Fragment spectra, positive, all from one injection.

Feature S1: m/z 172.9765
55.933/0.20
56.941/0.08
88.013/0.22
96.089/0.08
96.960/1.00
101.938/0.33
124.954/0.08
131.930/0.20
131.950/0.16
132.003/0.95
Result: Reads as inorganic or metal-containing ion. Estimated probability 0.80. RT = 73 s

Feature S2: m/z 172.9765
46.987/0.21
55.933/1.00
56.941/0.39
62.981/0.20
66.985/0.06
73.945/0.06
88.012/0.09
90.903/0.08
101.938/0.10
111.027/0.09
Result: Reads as inorganic or metal-containing ion. Estimated probability 0.80. RT = 73 s

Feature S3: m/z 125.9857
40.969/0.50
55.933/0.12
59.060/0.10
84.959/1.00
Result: Reads as inorganic or metal-containing ion. Estimated probability 0.80. RT = 74 s

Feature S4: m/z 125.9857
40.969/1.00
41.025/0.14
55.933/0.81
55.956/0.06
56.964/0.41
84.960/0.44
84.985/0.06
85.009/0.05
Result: Reads as inorganic or metal-containing ion. Estimated probability 0.80. RT = 75 s

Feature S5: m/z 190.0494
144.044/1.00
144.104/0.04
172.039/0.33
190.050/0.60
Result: Likely Kynurenic acid, O=C(O)c1cc(=O)c2ccccc2[nH]1 (C10H7NO3, [M+H]+). Estimated probability 0.78. RT = 75 s.
Assigned peaks: 190.050: precursor | 172.039: C10H6NO2+ loss of H2O | 144.044: C9H6NO+ loss of CH2O2
Structure candidates for C10H7NO3 [M+H]+, most likely first: Kynurenic acid, O=C(O)c1cc(=O)c2ccccc2[nH]1, p=0.78 | 8-hydroxy-2-quinolinecarboxylic acid, O=C(O)c1ccc2cccc(O)c2n1, p=0.04 | other, p=0.18

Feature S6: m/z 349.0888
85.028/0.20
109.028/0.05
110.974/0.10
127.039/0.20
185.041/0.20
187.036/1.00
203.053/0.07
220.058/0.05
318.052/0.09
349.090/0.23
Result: Best ion formula, uncertain: C15H18NaO8+. Estimated probability 0.53. RT = 76 s.
Assigned peaks: 349.090: precursor | 203.053: C6H12NaO6+ | 187.036: C9H8NaO3+ | 185.041: C6H10NaO5+ | 127.039: C6H7O3+ | 109.028: C6H5O2+ | 85.028: C4H5O2+

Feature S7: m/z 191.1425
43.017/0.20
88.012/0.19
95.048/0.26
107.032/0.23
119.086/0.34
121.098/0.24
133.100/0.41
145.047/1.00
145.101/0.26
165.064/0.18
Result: C13H19O+; most likely C13H18O as [M+H]+. No structure assigned. Some main peaks are unassigned, so the spectrum may be mixed. RT = 81 s

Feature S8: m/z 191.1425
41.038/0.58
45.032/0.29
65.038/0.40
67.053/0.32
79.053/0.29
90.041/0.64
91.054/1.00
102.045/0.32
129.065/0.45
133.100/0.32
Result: C13H19O+; most likely C13H18O as [M+H]+. No structure assigned. Estimated probability 0.86. RT = 81 s.
Assigned peaks: 133.100: C10H13+ loss of C3H6O | 91.054: C7H7+ | 79.053: C6H7+ | 67.053: C5H7+ | 65.038: C5H5+ | 45.032: C2H5O+ | 41.038: C3H5+
Structure candidates for C13H18O [M+H]+, most likely first: 3-(4-Isopropylphenyl)isobutyraldehyde, CC(C=O)Cc1ccc(C(C)C)cc1, p=0.07 | 1-benzyl-2-propylcyclopropan-1-ol, CCCC1CC1(O)Cc1ccccc1, p=0.03 | other, p=0.90

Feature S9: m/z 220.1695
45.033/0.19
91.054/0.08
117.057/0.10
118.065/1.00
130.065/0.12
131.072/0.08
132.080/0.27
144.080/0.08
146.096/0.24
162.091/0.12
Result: C14H22NO+; most likely C14H21NO as [M+H]+. No structure assigned. Estimated probability 0.75. RT = 82 s.
Assigned peaks: 162.091: C10H12NO+ loss of C4H10 | 146.096: C10H12N+ loss of C4H10O | 132.080: C9H10N+ loss of C5H12O | 118.065: C8H8N+ | 117.057: C8H7N+• | 91.054: C7H7+ | 45.033: C2H5O+

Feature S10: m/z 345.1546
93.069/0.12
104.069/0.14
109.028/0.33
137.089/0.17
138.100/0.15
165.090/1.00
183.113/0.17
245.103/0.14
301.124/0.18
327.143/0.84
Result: Neutral losses: H2O to 327.143, C6H12O6 to 165.090. Ranked ion formulas (unconfirmed): C17H21N4O4+ (score 0.40, explains 73%). RT = 83 s

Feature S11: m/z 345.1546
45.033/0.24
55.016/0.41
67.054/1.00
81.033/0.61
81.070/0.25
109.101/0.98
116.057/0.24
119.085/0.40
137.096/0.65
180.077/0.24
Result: C16H25O8+; most likely C16H24O8 as [M+H]+. No structure assigned. This scan alone may not settle the call. Estimated probability 0.73. RT = 83 s.
Assigned peaks: 180.077: C10H12O3+• | 137.096: C9H13O+ | 119.085: C9H11+ | 109.101: C8H13+ | 81.070: C6H9+ | 81.033: C5H5O+ | 67.054: C5H7+ | 55.016: C3H3O+ | 45.033: C2H5O+
Structure candidates for C16H24O8 [M+H]+, most likely first: CC1=COC(=O)C2C(C)CCC12OC1OC(CO)C(O)C(O)C1O, p=0.11 | other, p=0.89

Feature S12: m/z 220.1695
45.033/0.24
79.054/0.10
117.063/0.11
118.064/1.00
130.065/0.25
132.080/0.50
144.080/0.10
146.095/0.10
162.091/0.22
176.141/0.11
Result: C14H22NO+; most likely C14H21NO as [M+H]+. No structure assigned. Estimated probability 0.72. RT = 87 s.
Assigned peaks: 162.091: C10H12NO+ loss of C4H10 | 132.080: C9H10N+ loss of C5H12O | 118.064: C8H8N+ | 79.054: C6H7+ | 45.033: C2H5O+

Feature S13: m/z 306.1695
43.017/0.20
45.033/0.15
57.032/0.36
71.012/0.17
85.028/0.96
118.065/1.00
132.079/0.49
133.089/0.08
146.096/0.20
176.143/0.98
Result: Best ion formula, uncertain: C17H24NO4+. Estimated probability 0.56. RT = 88 s.
Assigned peaks: 176.143: C12H18N+ | 146.096: C10H12N+ | 132.079: C9H10N+ | 118.065: C8H8N+ | 85.028: C4H5O2+ | 71.012: C3H3O2+ | 57.032: C3H5O+ | 45.033: C2H5O+ | 43.017: C2H3O+

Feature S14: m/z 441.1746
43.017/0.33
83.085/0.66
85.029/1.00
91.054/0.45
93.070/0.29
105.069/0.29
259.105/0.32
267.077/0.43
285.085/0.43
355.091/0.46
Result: Best ion formula, uncertain: C21H29O10+. Estimated probability 0.81. RT = 89 s.
Assigned peaks: 105.069: C8H9+ | 93.070: C7H9+ | 91.054: C7H7+ | 85.029: C4H5O2+ | 83.085: C6H11+ | 43.017: C2H3O+

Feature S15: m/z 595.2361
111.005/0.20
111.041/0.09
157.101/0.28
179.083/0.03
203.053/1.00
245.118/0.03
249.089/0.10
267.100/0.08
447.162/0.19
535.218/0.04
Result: C27H40NaO13+; most likely C27H40O13 as [M+Na]+. No structure assigned. Class: Prenol lipids. Estimated probability 0.85. RT = 89 s.
Assigned peaks: 447.162: C21H28NaO9+ | 203.053: C6H12NaO6+ | 157.101: C12H13+ | 111.041: C4H8NaO2+ | 111.005: C3H4NaO3+

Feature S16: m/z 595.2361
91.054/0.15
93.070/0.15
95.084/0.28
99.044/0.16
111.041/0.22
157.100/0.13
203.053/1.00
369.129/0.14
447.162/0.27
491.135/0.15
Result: C27H40NaO13+; most likely C27H40O13 as [M+Na]+. No structure assigned. Class: Prenol lipids. This scan alone may not settle the call. Estimated probability 0.92. RT = 92 s.
Assigned peaks: 447.162: C21H28NaO9+ | 369.129: C19H22NaO6+ | 157.100: C12H13+ | 111.041: C4H8NaO2+ | 99.044: C5H7O2+ | 93.070: C7H9+ | 91.054: C7H7+

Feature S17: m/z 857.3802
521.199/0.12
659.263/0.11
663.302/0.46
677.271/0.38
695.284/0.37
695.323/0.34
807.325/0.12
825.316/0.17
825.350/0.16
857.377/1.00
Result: Neutral losses: CH4O to 825.350, C6H10O5 to 695.323. RT = 93 s

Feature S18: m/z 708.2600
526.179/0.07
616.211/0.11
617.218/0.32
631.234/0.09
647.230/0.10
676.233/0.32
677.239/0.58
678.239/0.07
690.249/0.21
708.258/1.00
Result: Neutral losses: H2O to 690.249, CH4O to 676.233. Ranked ion formulas (unconfirmed): C32H42N3O15+ (score 0.32, explains 100%). RT = 94 s

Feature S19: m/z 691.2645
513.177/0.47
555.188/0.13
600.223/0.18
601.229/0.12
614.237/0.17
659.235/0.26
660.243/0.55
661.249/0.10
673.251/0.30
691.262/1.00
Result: Neutral losses: H2O to 673.251, CH4O to 659.235. Ranked ion formulas (unconfirmed): C38H40N2NaO9+ (score 0.30, explains 100%); C40H39N2O9+ (score 0.25, explains 98%). RT = 98 s

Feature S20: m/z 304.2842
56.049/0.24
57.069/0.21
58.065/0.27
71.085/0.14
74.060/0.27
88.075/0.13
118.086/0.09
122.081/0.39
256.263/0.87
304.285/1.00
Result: [M+H]+ of C17H37NO3; a weak lead is N,N-bis(2-hydroxyethyl)tridecan-1-amine oxide, CCCCCCCCCCCCC[N+]([O-])(CCO)CCO or something close to it. Class: Organonitrogen compounds. Estimated probability 0.55. RT = 99 s.
Assigned peaks: 304.285: precursor | 256.263: C16H34NO+ loss of CH4O2 | 122.081: C4H12NO3+ | 118.086: C5H12NO2+ | 88.075: C4H10NO+ | 74.060: C3H8NO+ | 71.085: C5H11+ | 58.065: C3H8N+ | 57.069: C4H9+ | 56.049: C3H6N+
Structure candidates for C17H37NO3 [M+H]+, most likely first: N,N-bis(2-hydroxyethyl)tridecan-1-amine oxide, CCCCCCCCCCCCC[N+]([O-])(CCO)CCO, p=0.55 | other, p=0.45

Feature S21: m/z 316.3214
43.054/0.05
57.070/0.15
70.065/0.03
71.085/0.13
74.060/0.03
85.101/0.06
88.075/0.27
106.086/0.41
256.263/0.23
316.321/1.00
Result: C19H42NO2+; most likely C19H41NO2 as [M+H]+. No structure assigned. Class: Organonitrogen compounds. Estimated probability 0.86. RT = 102 s.
Assigned peaks: 316.321: precursor | 256.263: C16H34NO+ loss of C3H8O | 106.086: C4H12NO2+ | 88.075: C4H10NO+ | 85.101: C6H13+ | 74.060: C3H8NO+ | 71.085: C5H11+ | 70.065: C4H8N+ | 57.070: C4H9+ | 43.054: C3H7+
Structure candidates for C19H41NO2 [M+H]+, most likely first: 2-[2-hydroxyethyl(pentadecyl)amino]ethanol, CCCCCCCCCCCCCCCN(CCO)CCO, p=0.30 | other, p=0.70

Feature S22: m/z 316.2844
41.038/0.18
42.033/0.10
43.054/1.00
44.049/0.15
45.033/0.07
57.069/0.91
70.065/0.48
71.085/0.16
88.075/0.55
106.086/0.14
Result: C18H38NO3+; most likely C18H37NO3 as [M+H]+. No structure assigned. Estimated probability 0.77. RT = 102 s.
Assigned peaks: 106.086: C4H12NO2+ | 88.075: C4H10NO+ | 71.085: C5H11+ | 70.065: C4H8N+ | 57.069: C4H9+ | 45.033: C2H5O+ | 44.049: C2H6N+ | 43.054: C3H7+ | 42.033: C2H4N+ | 41.038: C3H5+

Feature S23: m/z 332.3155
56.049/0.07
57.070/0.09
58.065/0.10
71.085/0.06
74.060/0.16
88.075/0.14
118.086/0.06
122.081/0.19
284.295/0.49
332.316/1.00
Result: Best ion formula, uncertain: C19H42NO3+. Estimated probability 0.82. RT = 107 s.
Assigned peaks: 332.316: precursor | 284.295: C18H38NO+ loss of CH4O2 | 122.081: C4H12NO3+ | 118.086: C5H12NO2+ | 88.075: C4H10NO+ | 74.060: C3H8NO+ | 71.085: C5H11+ | 58.065: C3H8N+ | 57.070: C4H9+ | 56.049: C3H6N+
Structure candidates for C19H42NO3 [M]+, most likely first: CCCCCCCCCCCCCCC[N+](O)(CCO)CCO (in silico), p=0.14 | other, p=0.86

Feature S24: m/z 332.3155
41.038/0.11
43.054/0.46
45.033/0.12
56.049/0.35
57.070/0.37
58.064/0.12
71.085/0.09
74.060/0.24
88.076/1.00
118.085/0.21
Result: C19H42NO3+; most likely C19H41NO3 as [M+H]+. No structure assigned. Class: Organonitrogen compounds. Estimated probability 0.85. RT = 108 s.
Assigned peaks: 118.085: C5H12NO2+ | 88.076: C4H10NO+ | 74.060: C3H8NO+ | 71.085: C5H11+ | 58.064: C3H8N+ | 57.070: C4H9+ | 56.049: C3H6N+ | 45.033: C2H5O+ | 43.054: C3H7+ | 41.038: C3H5+
Structure candidates for C19H41NO3 [M+H]+, most likely first: CCCCCCCCCCCCCCC[N+]([O-])(CCO)CCO (in silico), p=0.16 | other, p=0.84

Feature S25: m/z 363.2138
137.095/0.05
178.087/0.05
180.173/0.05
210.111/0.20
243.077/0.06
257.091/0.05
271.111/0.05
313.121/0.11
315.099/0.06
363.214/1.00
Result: Best ion formula, uncertain: C19H32NaO5+. Another ion of the same compound would help confirm this. RT = 115 s

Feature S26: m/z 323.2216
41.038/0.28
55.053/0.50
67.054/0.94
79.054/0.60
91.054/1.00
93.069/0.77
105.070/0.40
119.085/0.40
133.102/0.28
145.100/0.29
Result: C19H31O4+; most likely C19H30O4 as [M+H]+. No structure assigned. Estimated probability 0.87. RT = 115 s.
Assigned peaks: 145.100: C11H13+ | 133.102: C10H13+ | 119.085: C9H11+ | 105.070: C8H9+ | 93.069: C7H9+ | 91.054: C7H7+ | 79.054: C6H7+ | 67.054: C5H7+ | 55.053: C4H7+ | 41.038: C3H5+

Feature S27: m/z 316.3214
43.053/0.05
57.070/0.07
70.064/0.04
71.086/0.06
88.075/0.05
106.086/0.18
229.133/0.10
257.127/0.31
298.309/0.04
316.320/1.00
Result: C19H42NO2+; most likely C19H41NO2 as [M+H]+. No structure assigned. Estimated probability 0.74. RT = 116 s.
Assigned peaks: 316.320: precursor | 298.309: C19H40NO+ loss of H2O | 106.086: C4H12NO2+ | 88.075: C4H10NO+ | 71.086: C5H11+ | 70.064: C4H8N+ | 57.070: C4H9+ | 43.053: C3H7+
Structure candidates, most likely first: 2-[2-hydroxyethyl(pentadecyl)amino]ethanol, CCCCCCCCCCCCCCCN(CCO)CCO as [M+H]+, p=0.16 | FA 19:0, CCCCCCCCCCCCCCCCCCC(=O)O as [M+NH4]+, p=0.03 | other, p=0.81

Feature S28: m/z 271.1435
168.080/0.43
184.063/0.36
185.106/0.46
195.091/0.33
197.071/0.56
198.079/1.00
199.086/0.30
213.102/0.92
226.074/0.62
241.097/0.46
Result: C16H19N2O2+; most likely C16H18N2O2 as [M+H]+. No structure assigned. Estimated probability 0.82. RT = 117 s.
Assigned peaks: 241.097: C14H13N2O2+ loss of C2H6 | 213.102: C13H13N2O+ loss of C3H6O | 199.086: C12H11N2O+ loss of C4H8O | 198.079: C12H10N2O+• | 197.071: C12H9N2O+ loss of C4H10O | 195.091: C13H11N2+ loss of C3H8O2 | 185.106: C12H13N2+ loss of C4H6O2 | 184.063: C11H8N2O+• | 168.080: C12H10N+

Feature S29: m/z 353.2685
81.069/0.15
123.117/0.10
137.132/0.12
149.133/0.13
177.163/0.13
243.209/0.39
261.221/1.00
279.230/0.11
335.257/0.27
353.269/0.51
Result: A weak lead: MG 18:3, C21H36O4, [M+H]+. Estimated probability 0.51. RT = 118 s.
Assigned peaks: 353.269: precursor | 335.257: C21H35O3+ loss of H2O | 279.230: C18H31O2+ loss of C3H6O2 | 261.221: C18H29O+ loss of C3H8O3 | 243.209: C18H27+ | 177.163: C13H21+ | 149.133: C11H17+ | 137.132: C10H17+ | 123.117: C9H15+ | 81.069: C6H9+

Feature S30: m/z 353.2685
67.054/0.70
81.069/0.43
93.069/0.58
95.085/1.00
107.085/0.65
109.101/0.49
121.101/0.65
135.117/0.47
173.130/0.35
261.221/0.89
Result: A weak lead: MG 18:3, C21H36O4, [M+H]+. Estimated probability 0.57. RT = 118 s.
Assigned peaks: 261.221: C18H29O+ loss of C3H8O3 | 135.117: C10H15+ | 121.101: C9H13+ | 109.101: C8H13+ | 107.085: C8H11+ | 95.085: C7H11+ | 93.069: C7H9+ | 81.069: C6H9+ | 67.054: C5H7+

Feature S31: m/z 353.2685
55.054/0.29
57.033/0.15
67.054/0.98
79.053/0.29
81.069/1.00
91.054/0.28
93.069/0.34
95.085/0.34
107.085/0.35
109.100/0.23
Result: Probably MG 18:3, C21H36O4, as [M+H]+. Estimated probability 0.78. RT = 118 s.
Assigned peaks: 109.100: C8H13+ | 107.085: C8H11+ | 95.085: C7H11+ | 93.069: C7H9+ | 91.054: C7H7+ | 81.069: C6H9+ | 79.053: C6H7+ | 67.054: C5H7+ | 57.033: C3H5O+ | 55.054: C4H7+

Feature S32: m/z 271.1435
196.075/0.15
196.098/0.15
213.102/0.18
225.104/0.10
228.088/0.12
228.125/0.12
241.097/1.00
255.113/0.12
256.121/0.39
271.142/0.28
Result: C16H19N2O2+; most likely C16H18N2O2 as [M+H]+. No structure assigned. Estimated probability 0.83. RT = 120 s.
Assigned peaks: 271.142: precursor | 256.121: C15H16N2O2+• | 255.113: C15H15N2O2+ loss of CH4 | 241.097: C14H13N2O2+ loss of C2H6 | 228.125: C14H16N2O+• | 228.088: C13H12N2O2+• | 213.102: C13H13N2O+ loss of C3H6O | 196.098: C13H12N2+• | 196.075: C13H10NO+ loss of C3H9NO

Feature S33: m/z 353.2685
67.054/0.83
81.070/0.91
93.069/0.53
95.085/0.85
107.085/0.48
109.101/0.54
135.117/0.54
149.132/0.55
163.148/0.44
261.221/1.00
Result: A weak lead: MG 18:3, C21H36O4, [M+H]+. Estimated probability 0.57. RT = 122 s.
Assigned peaks: 261.221: C18H29O+ loss of C3H8O3 | 163.148: C12H19+ | 149.132: C11H17+ | 135.117: C10H15+ | 109.101: C8H13+ | 107.085: C8H11+ | 95.085: C7H11+ | 93.069: C7H9+ | 81.070: C6H9+ | 67.054: C5H7+

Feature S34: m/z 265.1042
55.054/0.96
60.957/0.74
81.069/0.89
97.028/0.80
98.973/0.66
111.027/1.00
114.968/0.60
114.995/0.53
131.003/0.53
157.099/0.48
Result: Best ion formula, uncertain: C12H18NaO5+. This scan alone may not settle the call. Some main peaks are unassigned, so the spectrum may be mixed. RT = 123 s

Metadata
Source: Thapsia garganica
Preparation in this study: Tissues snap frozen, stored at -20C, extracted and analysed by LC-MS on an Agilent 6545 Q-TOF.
Title: Thapsia Chemical Defense
